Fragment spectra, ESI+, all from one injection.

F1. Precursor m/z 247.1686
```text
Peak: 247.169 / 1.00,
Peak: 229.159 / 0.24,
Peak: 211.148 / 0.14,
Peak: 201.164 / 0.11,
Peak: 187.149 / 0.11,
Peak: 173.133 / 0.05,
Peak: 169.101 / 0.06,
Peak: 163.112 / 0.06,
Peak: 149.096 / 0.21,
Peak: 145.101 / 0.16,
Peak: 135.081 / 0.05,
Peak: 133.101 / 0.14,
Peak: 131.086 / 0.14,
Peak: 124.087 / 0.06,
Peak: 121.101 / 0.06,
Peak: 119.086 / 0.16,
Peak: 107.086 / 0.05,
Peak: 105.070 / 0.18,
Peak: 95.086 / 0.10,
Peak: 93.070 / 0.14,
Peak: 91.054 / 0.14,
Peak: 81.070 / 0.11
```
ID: Neutral losses: H2O to 229.159, 2 H2O to 211.148, CH2O2 to 201.164. Small ions: 173.133 C13H17+, 163.112 C11H15O+, 149.096 C10H13O+, 145.101 C11H13+, 135.081 C9H11O+, 133.101 C10H13+, 131.086 C10H11+, 124.087 C6H10N3+, 121.101 C9H13+, 119.086 C9H11+, 107.086 C8H11+, 105.070 C8H9+, 95.086 C7H11+, 93.070 C7H9+, 91.054 C7H7+, 81.070 C6H9+. Often a marker: 91.054 (benzyl or tropylium); isomers are possible. tR 223 s.

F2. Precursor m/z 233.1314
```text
Peak: 233.134 / 0.09 [C10H21N2O2S+ (precursor)],
Peak: 215.179 / 0.09,
Peak: 215.142 / 0.12,
Peak: 187.134 / 0.05,
Peak: 186.132 / 0.04,
Peak: 173.132 / 0.13,
Peak: 159.117 / 0.09,
Peak: 156.102 / 1.00 [C8H14NO2+ (loss of C2H7NS)],
Peak: 149.074 / 0.64 [C5H13N2OS+ (loss of C5H8O)],
Peak: 145.101 / 0.05,
Peak: 132.048 / 0.23 [C5H10NOS+ (loss of C5H11NO)],
Peak: 131.086 / 0.05 [C10H11+ (loss of H10N2O2S)],
Peak: 131.064 / 0.11 [C5H11N2S+ (loss of C5H10O2)],
Peak: 121.101 / 0.04 [C9H13+ (loss of CH8N2O2S)],
Peak: 114.091 / 0.14 [C6H12NO+ (loss of C4H9NOS)],
Peak: 114.037 / 0.05 [C5H8NS+ (loss of C5H13NO2)],
Peak: 102.037 / 0.11 [C4H8NS+ (loss of C6H13NO2)],
Peak: 95.085 / 0.04 [C7H11+ (loss of C3H10N2O2S)],
Peak: 85.065 / 0.39 [C5H9O+ (loss of C5H12N2OS)],
Peak: 78.037 / 0.10 [C2H8NS+ (loss of C8H13NO2)],
Peak: 72.045 / 0.12 [C3H6NO+ (loss of C7H15NOS)],
Peak: 57.070 / 0.28 [C4H9+ (loss of C6H12N2O2S)]
```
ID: Likely formula C10H20N2O2S ([M+H]+, ion C10H21N2O2S+). A better scan would help confirm this. Confidence 0.93. tR 226 s.
Candidates for C10H20N2O2S [M+H]+, with the chance of each: CCC(C)C(=O)NCCC(=O)NCCS (in silico), p=14% | none of these, p=86%

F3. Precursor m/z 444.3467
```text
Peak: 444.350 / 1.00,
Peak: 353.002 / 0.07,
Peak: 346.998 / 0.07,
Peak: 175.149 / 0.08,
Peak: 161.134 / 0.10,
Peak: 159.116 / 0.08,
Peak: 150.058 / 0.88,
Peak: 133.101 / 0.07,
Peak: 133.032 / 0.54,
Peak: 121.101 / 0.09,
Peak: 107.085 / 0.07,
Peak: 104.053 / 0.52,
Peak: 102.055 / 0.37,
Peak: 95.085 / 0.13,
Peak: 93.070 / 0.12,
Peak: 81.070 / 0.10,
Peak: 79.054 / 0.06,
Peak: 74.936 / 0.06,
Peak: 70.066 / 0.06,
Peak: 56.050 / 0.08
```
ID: Ion formula probably C28H46NO3+. A better scan would help confirm this. Much of the strong signal is not assigned to this ion. tR 234 s.

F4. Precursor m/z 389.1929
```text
Peak: 389.194 / 1.00 [C20H30NaO6+ (precursor)],
Peak: 371.261 / 0.12,
Peak: 371.185 / 0.08,
Peak: 353.246 / 0.14,
Peak: 261.183 / 0.09 [C15H26NaO2+ (loss of C5H4O4)],
Peak: 211.149 / 0.07 [C16H19+ (loss of C4H11NaO6)],
Peak: 159.117 / 0.12 [C12H15+],
Peak: 157.100 / 0.10 [C12H13+],
Peak: 145.101 / 0.08 [C11H13+],
Peak: 137.096 / 0.06 [C9H13O+],
Peak: 133.101 / 0.10 [C10H13+],
Peak: 131.084 / 0.06,
Peak: 123.080 / 0.09 [C8H11O+],
Peak: 119.086 / 0.08 [C9H11+],
Peak: 107.121 / 0.06,
Peak: 107.085 / 0.06 [C8H11+],
Peak: 104.070 / 0.12,
Peak: 95.086 / 0.11 [C7H11+],
Peak: 93.070 / 0.08 [C7H9+],
Peak: 91.912 / 0.07,
Peak: 81.070 / 0.06 [C6H9+]
```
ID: Ion formula probably C20H30NaO6+. Confidence 0.75. tR 235 s.

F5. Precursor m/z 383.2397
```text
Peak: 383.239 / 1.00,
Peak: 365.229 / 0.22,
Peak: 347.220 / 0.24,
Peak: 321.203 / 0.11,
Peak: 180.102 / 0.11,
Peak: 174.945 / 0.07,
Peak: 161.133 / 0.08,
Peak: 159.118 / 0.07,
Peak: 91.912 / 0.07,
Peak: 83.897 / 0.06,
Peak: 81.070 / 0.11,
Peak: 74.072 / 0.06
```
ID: Ranked ion formulas (unconfirmed): C17H31N6O4+ (71% of fragment height). If right, neutral C17H30N6O4, [M+H]+. Assuming C17H31N6O4+: assigned ions: 365.229 C17H29N6O3+, 347.220 C17H27N6O2+, 321.203 C15H25N6O2+, 180.102 C10H14NO2+, 161.133 C12H17+, 159.118 C12H15+, 81.070 C6H9+. Neutral losses: H2O to 365.229, 2 H2O to 347.220. tR 240 s.

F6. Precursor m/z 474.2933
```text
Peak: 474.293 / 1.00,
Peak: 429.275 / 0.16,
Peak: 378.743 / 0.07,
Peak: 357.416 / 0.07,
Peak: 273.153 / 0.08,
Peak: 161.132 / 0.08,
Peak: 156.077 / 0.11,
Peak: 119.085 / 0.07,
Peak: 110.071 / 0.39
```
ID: Small ions: 156.077 C6H10N3O2+, 119.085 C9H11+, 110.071 C5H8N3+. Often a marker: 110.071 (histidine immonium); isomers are possible. tR 241 s.

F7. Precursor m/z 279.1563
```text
Peak: 279.156 / 1.00 [C14H24NaO4+ (precursor)],
Peak: 242.973 / 0.03,
Peak: 180.940 / 0.03,
Peak: 123.116 / 0.04 [C9H15+ (loss of C5H9NaO4)],
Peak: 121.101 / 0.03 [C9H13+ (loss of C5H11NaO4)],
Peak: 113.059 / 0.02 [C6H9O2+ (loss of C8H15NaO2)],
Peak: 109.101 / 0.02 [C8H13+ (loss of C6H11NaO4)],
Peak: 98.050 / 0.02,
Peak: 95.086 / 0.13 [C7H11+ (loss of C7H13NaO4)],
Peak: 93.070 / 0.05 [C7H9+ (loss of C7H15NaO4)],
Peak: 81.070 / 0.12 [C6H9+ (loss of C8H15NaO4)],
Peak: 67.054 / 0.06 [C5H7+],
Peak: 54.009 / 0.02
```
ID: Ion formula probably C14H24NaO4+. Confidence 0.54. tR 249 s.

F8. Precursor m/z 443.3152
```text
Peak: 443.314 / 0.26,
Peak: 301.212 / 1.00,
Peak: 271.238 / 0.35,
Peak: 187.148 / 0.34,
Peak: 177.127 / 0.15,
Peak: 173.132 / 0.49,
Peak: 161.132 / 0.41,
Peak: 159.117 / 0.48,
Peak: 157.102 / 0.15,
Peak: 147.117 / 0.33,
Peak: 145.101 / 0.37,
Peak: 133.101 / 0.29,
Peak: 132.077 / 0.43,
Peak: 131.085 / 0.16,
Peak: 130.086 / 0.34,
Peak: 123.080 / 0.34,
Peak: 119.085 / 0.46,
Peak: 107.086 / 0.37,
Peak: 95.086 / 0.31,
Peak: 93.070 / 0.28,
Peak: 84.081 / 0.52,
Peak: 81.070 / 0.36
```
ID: Small ions: 173.132 C13H17+, 161.132 C12H17+, 159.117 C12H15+, 157.102 C12H13+, 147.117 C11H15+, 145.101 C11H13+, 133.101 C10H13+, 131.085 C10H11+, 130.086 C6H12NO2+, 123.080 C8H11O+, 119.085 C9H11+, 107.086 C8H11+, 95.086 C7H11+, 93.070 C7H9+, 84.081 C5H10N+, 81.070 C6H9+. Often a marker: 84.081 (lysine or pipecolate immonium); isomers are possible. tR 249 s.

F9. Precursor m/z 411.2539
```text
Peak: 393.278 / 0.67,
Peak: 393.229 / 1.00,
Peak: 353.973 / 0.33,
Peak: 352.211 / 0.32,
Peak: 334.325 / 0.38,
Peak: 317.362 / 0.31,
Peak: 269.189 / 0.46 [C19H25O+ (loss of C7H10O3)],
Peak: 223.150 / 0.41,
Peak: 187.148 / 0.35 [C14H19+],
Peak: 173.133 / 0.38 [C13H17+],
Peak: 170.900 / 0.28,
Peak: 159.116 / 0.43 [C12H15+],
Peak: 133.101 / 0.37 [C10H13+],
Peak: 121.101 / 0.33 [C9H13+],
Peak: 109.101 / 0.41 [C8H13+],
Peak: 107.085 / 0.42 [C8H11+],
Peak: 105.070 / 0.37 [C8H9+],
Peak: 95.085 / 0.36 [C7H11+],
Peak: 93.070 / 0.46 [C7H9+],
Peak: 81.070 / 0.31 [C6H9+],
Peak: 79.054 / 0.27 [C6H7+],
Peak: 69.066 / 0.22
```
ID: Ion formula probably C26H35O4+. A better scan would help confirm this. Confidence 0.60. tR 253 s.

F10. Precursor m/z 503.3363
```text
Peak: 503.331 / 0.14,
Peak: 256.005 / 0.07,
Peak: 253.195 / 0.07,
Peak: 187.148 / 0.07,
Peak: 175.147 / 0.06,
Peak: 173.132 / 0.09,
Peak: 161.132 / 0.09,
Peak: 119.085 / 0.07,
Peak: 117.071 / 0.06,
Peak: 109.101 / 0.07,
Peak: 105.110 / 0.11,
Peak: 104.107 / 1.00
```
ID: Small ions: 173.132 C13H17+, 161.132 C12H17+, 119.085 C9H11+, 117.071 C9H9+, 109.101 C8H13+, 104.107 C5H14NO+. Often a marker: 104.107 (choline); isomers are possible. tR 254 s.

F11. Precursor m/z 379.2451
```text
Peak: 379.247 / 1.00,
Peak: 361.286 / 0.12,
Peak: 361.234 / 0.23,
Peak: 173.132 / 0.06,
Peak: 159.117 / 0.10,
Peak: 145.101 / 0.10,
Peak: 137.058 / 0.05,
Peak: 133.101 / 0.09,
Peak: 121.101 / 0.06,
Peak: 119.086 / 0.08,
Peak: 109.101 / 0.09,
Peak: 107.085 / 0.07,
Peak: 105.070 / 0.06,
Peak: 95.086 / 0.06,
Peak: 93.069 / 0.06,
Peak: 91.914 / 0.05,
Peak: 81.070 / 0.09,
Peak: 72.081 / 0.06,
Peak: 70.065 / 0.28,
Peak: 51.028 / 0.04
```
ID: Neutral losses: H2O to 361.234. Small ions: 173.132 C13H17+, 159.117 C12H15+, 145.101 C11H13+, 133.101 C10H13+, 121.101 C9H13+, 119.086 C9H11+, 109.101 C8H13+, 107.085 C8H11+, 105.070 C8H9+, 95.086 C7H11+, 81.070 C6H9+, 72.081 C4H10N+, 70.065 C4H8N+. Often a marker: 70.065 (proline immonium); isomers are possible. tR 254 s.

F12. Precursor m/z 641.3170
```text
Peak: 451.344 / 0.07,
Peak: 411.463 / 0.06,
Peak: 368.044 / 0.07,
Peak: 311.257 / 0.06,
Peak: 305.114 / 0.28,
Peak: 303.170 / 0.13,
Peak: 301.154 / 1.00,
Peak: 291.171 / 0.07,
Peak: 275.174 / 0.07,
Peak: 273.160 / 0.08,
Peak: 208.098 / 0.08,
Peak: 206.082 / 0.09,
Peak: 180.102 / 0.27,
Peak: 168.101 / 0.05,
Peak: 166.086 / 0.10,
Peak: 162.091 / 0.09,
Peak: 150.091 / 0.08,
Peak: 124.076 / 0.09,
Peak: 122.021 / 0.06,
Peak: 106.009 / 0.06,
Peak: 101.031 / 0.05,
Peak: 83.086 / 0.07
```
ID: Small ions: 124.076 C7H10NO+, 83.086 C6H11+. tR 256 s.

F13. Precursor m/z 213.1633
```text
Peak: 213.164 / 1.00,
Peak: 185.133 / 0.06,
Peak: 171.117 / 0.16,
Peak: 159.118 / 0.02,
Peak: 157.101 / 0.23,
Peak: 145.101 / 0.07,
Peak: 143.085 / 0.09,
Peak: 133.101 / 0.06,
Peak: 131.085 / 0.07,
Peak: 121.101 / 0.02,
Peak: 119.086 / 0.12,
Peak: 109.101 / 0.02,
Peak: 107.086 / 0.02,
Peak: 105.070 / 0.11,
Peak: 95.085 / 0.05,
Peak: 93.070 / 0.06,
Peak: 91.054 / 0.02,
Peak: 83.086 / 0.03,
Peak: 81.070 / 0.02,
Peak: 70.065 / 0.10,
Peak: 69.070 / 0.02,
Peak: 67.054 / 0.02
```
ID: Neutral losses: C2H4 to 185.133, C3H6 to 171.117, C4H8 to 157.101, C5H8 to 145.101. Small ions: 171.117 C13H15+, 157.101 C12H13+, 145.101 C11H13+, 143.085 C11H11+, 133.101 C10H13+, 131.085 C10H11+, 121.101 C9H13+, 119.086 C9H11+, 109.101 C8H13+, 107.086 C8H11+, 105.070 C8H9+, 95.085 C7H11+, 93.070 C7H9+, 91.054 C7H7+, 83.086 C6H11+, 81.070 C6H9+, 69.070 C5H9+, 67.054 C5H7+. tR 259 s.

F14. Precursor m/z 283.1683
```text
Peak: 283.169 / 0.86 [C19H23O2+ (precursor)],
Peak: 256.818 / 0.04,
Peak: 241.123 / 0.04 [C16H17O2+ (loss of C3H6)],
Peak: 237.164 / 1.00 [C18H21+ (loss of CH2O2)],
Peak: 227.106 / 0.48 [C15H15O2+ (loss of C4H8)],
Peak: 213.090 / 0.05,
Peak: 210.139 / 0.06,
Peak: 209.132 / 0.05 [C16H17+ (loss of C3H6O2)],
Peak: 203.105 / 0.07,
Peak: 195.117 / 0.21 [C15H15+ (loss of C4H8O2)],
Peak: 189.091 / 0.15 [C12H13O2+ (loss of C7H10)],
Peak: 181.101 / 0.24 [C14H13+ (loss of C5H10O2)],
Peak: 171.116 / 0.05 [C13H15+ (loss of C6H8O2)],
Peak: 169.101 / 0.06 [C13H13+ (loss of C6H10O2)],
Peak: 155.085 / 0.04,
Peak: 145.101 / 0.05 [C11H13+ (loss of C8H10O2)],
Peak: 143.086 / 0.13 [C11H11+ (loss of C8H12O2)],
Peak: 107.086 / 0.04,
Peak: 95.086 / 0.08 [C7H11+ (loss of C12H12O2)],
Peak: 91.910 / 0.05,
Peak: 81.070 / 0.06 [C6H9+],
Peak: 69.070 / 0.04 [C5H9+]
```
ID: Ion formula probably C19H23O2+. Confidence 0.81. tR 264 s.

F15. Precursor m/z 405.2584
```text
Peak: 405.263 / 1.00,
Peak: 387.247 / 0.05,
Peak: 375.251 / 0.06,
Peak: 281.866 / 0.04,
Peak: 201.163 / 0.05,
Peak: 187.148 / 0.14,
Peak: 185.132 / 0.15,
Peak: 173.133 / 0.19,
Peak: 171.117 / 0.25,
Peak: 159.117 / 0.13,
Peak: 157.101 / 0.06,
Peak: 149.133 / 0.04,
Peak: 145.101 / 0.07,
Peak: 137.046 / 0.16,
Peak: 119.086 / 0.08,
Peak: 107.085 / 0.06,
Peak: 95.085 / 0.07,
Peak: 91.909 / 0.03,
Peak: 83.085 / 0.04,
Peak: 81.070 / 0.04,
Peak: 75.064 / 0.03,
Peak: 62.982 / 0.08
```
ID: Neutral losses: H2O to 387.247. Small ions: 173.133 C13H17+, 171.117 C13H15+, 159.117 C12H15+, 157.101 C12H13+, 149.133 C11H17+, 145.101 C11H13+, 119.086 C9H11+, 107.085 C8H11+, 95.085 C7H11+, 83.085 C6H11+, 81.070 C6H9+. tR 284 s.

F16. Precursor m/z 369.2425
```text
Peak: 354.250 / 0.14,
Peak: 353.247 / 1.00,
Peak: 335.236 / 0.53,
Peak: 229.159 / 0.14 [C16H21O+ (loss of C8H12O2)],
Peak: 211.148 / 0.18 [C16H19+ (loss of C8H14O3)],
Peak: 177.127 / 0.14 [C12H17O+ (loss of C12H16O2)],
Peak: 175.112 / 0.14 [C12H15O+ (loss of C12H18O2)],
Peak: 171.117 / 0.16 [C13H15+ (loss of C11H18O3)],
Peak: 163.112 / 0.13 [C11H15O+],
Peak: 159.117 / 0.25 [C12H15+],
Peak: 157.102 / 0.14 [C12H13+],
Peak: 147.117 / 0.14 [C11H15+],
Peak: 145.101 / 0.21 [C11H13+],
Peak: 135.117 / 0.13 [C10H15+],
Peak: 133.101 / 0.19 [C10H13+],
Peak: 121.101 / 0.19 [C9H13+],
Peak: 119.086 / 0.15 [C9H11+],
Peak: 107.086 / 0.19 [C8H11+],
Peak: 99.044 / 0.11 [C5H7O2+],
Peak: 97.065 / 0.13 [C6H9O+],
Peak: 95.085 / 0.18 [C7H11+],
Peak: 81.070 / 0.16 [C6H9+]
```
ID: Ion formula probably C24H33O3+. Likely class: Steroids and steroid derivatives. A better scan would help confirm this. Confidence 0.89. tR 289 s.

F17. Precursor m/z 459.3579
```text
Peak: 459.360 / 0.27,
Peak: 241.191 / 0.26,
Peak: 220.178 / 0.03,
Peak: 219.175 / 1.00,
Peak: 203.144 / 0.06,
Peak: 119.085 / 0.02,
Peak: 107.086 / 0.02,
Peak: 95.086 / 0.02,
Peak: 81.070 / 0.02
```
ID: Ranked ion formulas (unconfirmed): C28H47N2O3+ (71% of fragment height). If right, neutral C28H46N2O3, [M+H]+. Assuming C28H47N2O3+: peaks explained: 241.191 C13H25N2O2+, 219.175 C15H23O+. tR 293 s.

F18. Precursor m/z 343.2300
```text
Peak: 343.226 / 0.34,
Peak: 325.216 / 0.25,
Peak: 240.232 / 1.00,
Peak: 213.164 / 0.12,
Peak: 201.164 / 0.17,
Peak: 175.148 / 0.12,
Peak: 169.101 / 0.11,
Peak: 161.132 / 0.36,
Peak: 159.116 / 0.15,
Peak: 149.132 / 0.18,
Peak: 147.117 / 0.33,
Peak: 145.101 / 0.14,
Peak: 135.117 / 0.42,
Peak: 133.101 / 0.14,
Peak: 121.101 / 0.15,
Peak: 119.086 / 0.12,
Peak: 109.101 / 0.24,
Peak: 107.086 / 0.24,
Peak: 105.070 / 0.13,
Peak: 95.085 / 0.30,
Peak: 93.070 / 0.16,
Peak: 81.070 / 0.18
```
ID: Small ions: 149.132 C11H17+, 135.117 C10H15+, 133.101 C10H13+, 121.101 C9H13+, 119.086 C9H11+, 109.101 C8H13+, 107.086 C8H11+, 105.070 C8H9+, 95.085 C7H11+, 93.070 C7H9+, 81.070 C6H9+. tR 294 s.

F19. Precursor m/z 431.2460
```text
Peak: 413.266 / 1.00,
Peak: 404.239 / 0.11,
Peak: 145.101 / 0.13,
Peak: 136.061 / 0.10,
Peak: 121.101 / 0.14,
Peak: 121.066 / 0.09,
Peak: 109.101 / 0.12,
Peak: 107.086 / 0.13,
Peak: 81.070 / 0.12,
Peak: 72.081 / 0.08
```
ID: Small ions: 145.101 C11H13+, 121.101 C9H13+, 109.101 C8H13+, 107.086 C8H11+, 81.070 C6H9+, 72.081 C4H10N+. tR 307 s.

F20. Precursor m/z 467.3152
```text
Peak: 467.315 / 0.29 [C30H43O4+ (precursor)],
Peak: 344.173 / 1.00,
Peak: 343.166 / 0.81,
Peak: 215.144 / 0.10 [C15H19O+],
Peak: 187.148 / 0.22 [C14H19+],
Peak: 185.132 / 0.09 [C14H17+],
Peak: 180.102 / 0.28,
Peak: 175.149 / 0.11 [C13H19+],
Peak: 173.132 / 0.25 [C13H17+],
Peak: 164.071 / 0.58,
Peak: 161.132 / 0.11 [C12H17+],
Peak: 159.117 / 0.27 [C12H15+],
Peak: 147.116 / 0.17 [C11H15+],
Peak: 145.102 / 0.25 [C11H13+],
Peak: 133.101 / 0.10 [C10H13+],
Peak: 121.101 / 0.16 [C9H13+],
Peak: 119.086 / 0.23 [C9H11+],
Peak: 109.101 / 0.10 [C8H13+],
Peak: 107.085 / 0.17 [C8H11+],
Peak: 95.086 / 0.34 [C7H11+],
Peak: 93.070 / 0.22 [C7H9+],
Peak: 81.070 / 0.09 [C6H9+]
```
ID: Ion formula probably C30H43O4+. Confidence 0.78. tR 308 s.

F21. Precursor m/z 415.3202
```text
Peak: 415.322 / 1.00 [C27H43O3+ (precursor)],
Peak: 398.313 / 0.14,
Peak: 397.310 / 0.99 [C27H41O2+ (loss of H2O)],
Peak: 303.232 / 0.09 [C20H31O2+ (loss of C7H12O)],
Peak: 213.163 / 0.09 [C16H21+],
Peak: 201.164 / 0.09 [C15H21+],
Peak: 199.148 / 0.09 [C15H19+],
Peak: 185.133 / 0.11 [C14H17+],
Peak: 161.133 / 0.37 [C12H17+],
Peak: 159.117 / 0.24 [C12H15+],
Peak: 149.132 / 0.11 [C11H17+],
Peak: 147.116 / 0.24 [C11H15+],
Peak: 145.101 / 0.27 [C11H13+],
Peak: 135.117 / 0.25 [C10H15+],
Peak: 133.101 / 0.26 [C10H13+],
Peak: 121.101 / 0.14 [C9H13+],
Peak: 119.085 / 0.14 [C9H11+],
Peak: 118.086 / 0.41,
Peak: 109.101 / 0.30 [C8H13+],
Peak: 107.086 / 0.35 [C8H11+],
Peak: 95.086 / 0.37 [C7H11+],
Peak: 81.070 / 0.37 [C6H9+]
```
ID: Likely trihydroxycholestanoic acid, CC(CCCC(C)C1CCC2C3C(O)CC4CC(O)CCC4(C)C3CC(O)C12C)C(=O)O or a close isomer (C27H46O5, [M+H-2H2O]+). Likely class: Steroids and steroid derivatives. Confidence 0.76. tR 309 s.
Candidates for C27H46O5 [M+H-2H2O]+, with the chance of each: trihydroxycholestanoic acid, CC(CCCC(C)C1CCC2C3C(O)CC4CC(O)CCC4(C)C3CC(O)C12C)C(=O)O, p=19% | CC(CCCC(C)C1CC(O)C2C3C(O)CC4CC(O)CCC4(C)C3CCC12C)C(=O)O, p=6% | CCC1C(O)C2C(CC(O)C3(C)C(C(C)CC(C)C(=O)O)CCC23)C2(C)CCC(O)CC12, p=4% | none of these, p=71%

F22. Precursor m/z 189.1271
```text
Peak: 189.127 / 1.00 [C13H17O+ (precursor)],
Peak: 174.104 / 0.12 [C12H14O+•],
Peak: 171.117 / 0.14 [C13H15+ (loss of H2O)],
Peak: 162.055 / 0.53,
Peak: 161.132 / 0.16 [C12H17+ (loss of CO)],
Peak: 156.093 / 0.03,
Peak: 148.087 / 0.03,
Peak: 147.117 / 0.12 [C11H15+ (loss of C2H2O)],
Peak: 147.081 / 0.03 [C10H11O+ (loss of C3H6)],
Peak: 145.102 / 0.03 [C11H13+ (loss of C2H4O)],
Peak: 133.101 / 0.29 [C10H13+ (loss of C3H4O)],
Peak: 119.085 / 0.15 [C9H11+ (loss of C4H6O)],
Peak: 107.086 / 0.03 [C8H11+ (loss of C5H6O)],
Peak: 105.070 / 0.10 [C8H9+ (loss of C5H8O)],
Peak: 95.086 / 0.03 [C7H11+ (loss of C6H6O)],
Peak: 81.070 / 0.03 [C6H9+ (loss of C7H8O)],
Peak: 67.055 / 0.02 [C5H7+ (loss of C8H10O)]
```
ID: The ion is C13H17O+. Confidence 0.98. tR 332 s.

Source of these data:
Sample origin: Mus musculus
Mass spectrometer: Q Exactive
Preparation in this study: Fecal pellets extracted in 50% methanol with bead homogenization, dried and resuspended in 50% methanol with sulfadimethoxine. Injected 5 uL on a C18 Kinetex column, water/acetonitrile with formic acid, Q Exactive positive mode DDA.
Strain: C57BL/6N
Method: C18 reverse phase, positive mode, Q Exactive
Latitude and longitude as deposited: 40.10 N, 107.25 W
Time: day 62
Social defeat: SD
Treatment: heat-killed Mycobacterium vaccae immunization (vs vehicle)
Material: feces
Setting: normal light:dark cycle
Title: ONR Primary - Stool
